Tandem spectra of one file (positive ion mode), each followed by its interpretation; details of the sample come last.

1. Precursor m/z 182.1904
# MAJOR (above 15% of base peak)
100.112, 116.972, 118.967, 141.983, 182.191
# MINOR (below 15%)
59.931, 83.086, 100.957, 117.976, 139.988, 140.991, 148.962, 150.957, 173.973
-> The ion is C12H24N+. Some main peaks are unassigned, so the spectrum may be mixed. Observed at 569 s.

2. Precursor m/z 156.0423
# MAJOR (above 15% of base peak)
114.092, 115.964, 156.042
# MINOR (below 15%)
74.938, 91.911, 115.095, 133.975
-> Likely inorganic or metal-containing ion. This scan alone may not settle the call. Observed at 574 s.

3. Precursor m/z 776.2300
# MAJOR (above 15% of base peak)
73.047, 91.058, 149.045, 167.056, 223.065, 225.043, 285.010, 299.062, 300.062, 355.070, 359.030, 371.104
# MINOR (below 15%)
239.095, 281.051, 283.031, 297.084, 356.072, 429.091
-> Likely siloxane background ion. Observed at 576 s.

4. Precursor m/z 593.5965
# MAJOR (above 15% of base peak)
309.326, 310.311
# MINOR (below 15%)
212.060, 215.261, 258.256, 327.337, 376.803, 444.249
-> [M+H]+ of C38H76N2O2; probably CCCCCCCCCCCCCCCCCC(=O)NCCNC(=O)CCCCCCCCCCCCCCCCC or a near isomer. Observed at 579 s.
Peak assignments: 309.326 C20H41N2+; 310.311 C20H40NO+; 327.337 C20H43N2O+
Ranked candidates for C38H76N2O2 [M+H]+: 0.73 CCCCCCCCCCCCCCCCCC(=O)NCCNC(=O)CCCCCCCCCCCCCCCCC; 0.27 none of these

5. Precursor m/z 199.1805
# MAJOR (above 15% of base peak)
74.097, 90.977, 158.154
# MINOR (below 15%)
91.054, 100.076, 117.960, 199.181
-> Ion formula probably C11H23N2O+. Some main peaks are unassigned, so the spectrum may be mixed. Observed at 589 s.

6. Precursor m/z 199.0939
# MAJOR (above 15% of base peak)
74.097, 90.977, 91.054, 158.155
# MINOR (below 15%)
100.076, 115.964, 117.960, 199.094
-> No annotation. Observed at 593 s.

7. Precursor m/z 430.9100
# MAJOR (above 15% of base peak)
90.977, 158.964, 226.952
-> Likely inorganic or metal-containing ion. Observed at 594 s.

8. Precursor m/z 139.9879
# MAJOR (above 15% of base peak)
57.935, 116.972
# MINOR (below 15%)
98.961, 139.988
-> Likely inorganic or metal-containing ion. Observed at 595 s.

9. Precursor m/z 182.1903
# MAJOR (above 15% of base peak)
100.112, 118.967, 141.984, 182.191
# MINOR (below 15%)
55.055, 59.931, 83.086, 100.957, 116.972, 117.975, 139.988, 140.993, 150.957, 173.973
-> The ion is C12H24N+. Observed at 599 s.

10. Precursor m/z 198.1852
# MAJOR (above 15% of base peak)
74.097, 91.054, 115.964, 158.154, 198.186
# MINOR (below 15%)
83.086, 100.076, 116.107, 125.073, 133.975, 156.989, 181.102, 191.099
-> C12H24NO+; most likely C12H23NO as [M+H]+. No structure assigned. Observed at 606 s.
Peak assignments: 74.097 C4H12N+; 83.086 C6H11+; 91.054 C7H7+; 100.076 C5H10NO+ (loss of C7H14); 116.107 C6H14NO+ (loss of C6H10); 158.154 C9H20NO+ (loss of C3H4); 198.186 C12H24NO+ precursor

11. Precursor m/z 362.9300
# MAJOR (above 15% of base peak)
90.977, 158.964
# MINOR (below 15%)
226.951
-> Likely salt cluster ion: C2H9O10SNa6+. Observed at 607 s.

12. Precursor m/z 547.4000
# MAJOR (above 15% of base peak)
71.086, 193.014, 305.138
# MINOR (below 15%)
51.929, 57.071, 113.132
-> C33H55O6+; most likely C33H54O6 as [M+H]+. No structure assigned. Class: Benzene and substituted derivatives. Observed at 609 s.
Peak assignments: 57.071 C4H9+; 71.086 C5H11+; 113.132 C8H17+; 193.014 C9H5O5+; 305.138 C17H21O5+
Ranked candidates for C33H54O6 [M+H]+: 0.30 Tris(2-ethylhexyl)trimellitate, CCCCC(CC)COC(=O)c1ccc(C(=O)OCC(CC)CCCC)c(C(=O)OCC(CC)CCCC)c1; 0.12 tris(6-methylheptyl) benzene-1,2,4-tricarboxylate, CC(C)CCCCCOC(=O)c1ccc(C(=O)OCCCCCC(C)C)c(C(=O)OCCCCCC(C)C)c1; 0.11 trioctyl benzene-1,2,4-tricarboxylate, CCCCCCCCOC(=O)c1ccc(C(=O)OCCCCCCCC)c(C(=O)OCCCCCCCC)c1; 0.04 tris(2-ethylhexyl) benzene-1,2,3-tricarboxylate, CCCCC(CC)COC(=O)c1cccc(C(=O)OCC(CC)CCCC)c1C(=O)OCC(CC)CCCC; 0.04 tris(6-methylheptyl) benzene-1,2,3-tricarboxylate, CC(C)CCCCCOC(=O)c1cccc(C(=O)OCCCCCC(C)C)c1C(=O)OCCCCCC(C)C; 0.39 none of these

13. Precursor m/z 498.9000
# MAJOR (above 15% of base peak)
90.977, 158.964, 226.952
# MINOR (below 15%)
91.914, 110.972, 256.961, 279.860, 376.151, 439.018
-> Likely salt cluster ion: C7H3O10F6Na6+. Observed at 613 s.

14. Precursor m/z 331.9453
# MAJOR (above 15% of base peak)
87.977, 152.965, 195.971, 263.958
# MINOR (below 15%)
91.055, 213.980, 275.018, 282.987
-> Likely inorganic or metal-containing ion. Observed at 614 s.

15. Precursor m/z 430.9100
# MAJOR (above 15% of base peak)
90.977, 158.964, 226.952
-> Likely inorganic or metal-containing ion. Observed at 624 s.

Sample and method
Species: Rattus norvegicus
MS platform: Q Exactive
Study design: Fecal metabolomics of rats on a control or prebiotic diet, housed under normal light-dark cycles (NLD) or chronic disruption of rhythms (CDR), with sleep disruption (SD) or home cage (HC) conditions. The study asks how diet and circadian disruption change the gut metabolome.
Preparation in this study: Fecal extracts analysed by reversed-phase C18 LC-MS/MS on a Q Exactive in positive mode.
Setting: normal light-dark cycle
Treatment: prebiotic diet
Material: feces
Dataset: ONR Primary - Rat - fecal
Keywords: ONR, Stool, metabolomics, sleep, GNPS
